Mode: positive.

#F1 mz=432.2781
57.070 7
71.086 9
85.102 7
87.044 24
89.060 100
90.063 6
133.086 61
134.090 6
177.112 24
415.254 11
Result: [M+NH4]+ of C18H38O10, probably Nonaethylene glycol, OCCOCCOCCOCCOCCOCCOCCOCCOCCO. Class: Organooxygen compounds. (p = 0.85). Elutes at 0.1 min.
Annotated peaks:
- 57.070 C4H9+
- 71.086 C5H11+
- 85.102 C6H13+
- 87.044 C4H7O2+
- 89.060 C4H9O2+
- 133.086 C6H13O3+
- 177.112 C8H17O4+
- 415.254 C18H39O10+ (NH3 lost)
Chance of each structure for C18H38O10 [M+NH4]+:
- Nonaethylene glycol, OCCOCCOCCOCCOCCOCCOCCOCCOCCO: 85%
- something else: 15%

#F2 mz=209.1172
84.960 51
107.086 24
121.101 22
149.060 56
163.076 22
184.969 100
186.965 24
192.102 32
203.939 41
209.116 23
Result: Ion C12H17O3+, likely [M+H]+ of C12H16O3; structure open. Elutes at 0.1 min.

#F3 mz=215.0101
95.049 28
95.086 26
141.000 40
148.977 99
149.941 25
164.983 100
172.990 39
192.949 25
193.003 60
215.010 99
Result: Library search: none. No formula scored well. Elutes at 0.2 min.

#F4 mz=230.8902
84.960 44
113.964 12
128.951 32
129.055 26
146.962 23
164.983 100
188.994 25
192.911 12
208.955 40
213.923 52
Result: Reads as inorganic or metal-containing ion. (p = 0.80). Elutes at 0.2 min.

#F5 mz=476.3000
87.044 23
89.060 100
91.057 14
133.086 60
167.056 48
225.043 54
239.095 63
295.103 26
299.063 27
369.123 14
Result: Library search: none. No formula scored well. Fragments with one fitting formula: 89.060 C4H9O2+, 87.044 C4H7O2+. Elutes at 0.2 min.

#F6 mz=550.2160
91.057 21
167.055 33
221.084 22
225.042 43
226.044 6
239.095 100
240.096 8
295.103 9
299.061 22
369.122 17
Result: Reads as siloxane background ion. (p = 0.95). Elutes at 0.2 min.

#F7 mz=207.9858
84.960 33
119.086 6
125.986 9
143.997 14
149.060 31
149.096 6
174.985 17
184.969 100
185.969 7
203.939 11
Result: Reads as inorganic or metal-containing ion. (p = 0.80). Elutes at 0.3 min.

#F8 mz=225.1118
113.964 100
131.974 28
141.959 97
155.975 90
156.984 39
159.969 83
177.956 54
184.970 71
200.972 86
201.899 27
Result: Ion formula probably C12H17O4+. This ion alone may not settle the call. Some main peaks are unassigned, so the spectrum may be mixed. Elutes at 0.2 min.

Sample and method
Acquired on: Q Exactive
Run type: standard
Material: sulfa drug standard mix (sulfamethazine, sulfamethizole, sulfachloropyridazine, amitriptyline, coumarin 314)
Data set: ONR RatStudy
MassIVE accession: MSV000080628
